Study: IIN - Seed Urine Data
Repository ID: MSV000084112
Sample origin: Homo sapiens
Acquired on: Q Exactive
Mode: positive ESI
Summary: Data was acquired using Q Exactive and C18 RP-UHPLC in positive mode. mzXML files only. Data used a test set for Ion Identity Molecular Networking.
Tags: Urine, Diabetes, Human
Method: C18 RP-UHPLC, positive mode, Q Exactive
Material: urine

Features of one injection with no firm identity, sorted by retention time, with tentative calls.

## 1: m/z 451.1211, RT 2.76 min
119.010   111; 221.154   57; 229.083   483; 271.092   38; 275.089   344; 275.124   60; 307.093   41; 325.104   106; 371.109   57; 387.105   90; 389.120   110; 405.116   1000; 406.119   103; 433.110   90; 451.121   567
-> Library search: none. No formula scored well. Neutral losses: CH2O2 to 405.116, C6H8O6 to 275.089.

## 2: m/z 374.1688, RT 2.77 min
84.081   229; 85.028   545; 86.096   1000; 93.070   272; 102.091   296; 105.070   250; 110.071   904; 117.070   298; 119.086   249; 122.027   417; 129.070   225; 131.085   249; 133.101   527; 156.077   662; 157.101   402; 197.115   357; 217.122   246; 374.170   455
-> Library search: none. Candidate ion formulas, none certain: C19H24N3O5+ (95% of fragment height). Small ions: 157.101 C12H13+, 156.077 C6H10N3O2+, 133.101 C10H13+, 131.085 C10H11+, 129.070 C10H9+, 119.086 C9H11+, 117.070 C9H9+, 110.071 C5H8N3+, 105.070 C8H9+, 102.091 C5H12NO+, 93.070 C7H9+, 86.096 C5H12N+, 85.028 C4H5O2+, 84.081 C5H10N+.

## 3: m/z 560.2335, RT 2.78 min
85.028   57 (C4H5O2+); 119.085   171 (C9H11+); 141.018   52 (C6H5O4+); 144.066   31; 159.117   1000 (C12H15+); 160.120   52; 162.076   61 (C6H12NO4+); 177.127   40 (C12H17O+); 271.133   102 (C17H19O3+); 291.131   104; 363.144   311 (C19H23O7+); 381.154   86 (C19H25O8+)
-> Tentative composition C25H38NO13+.
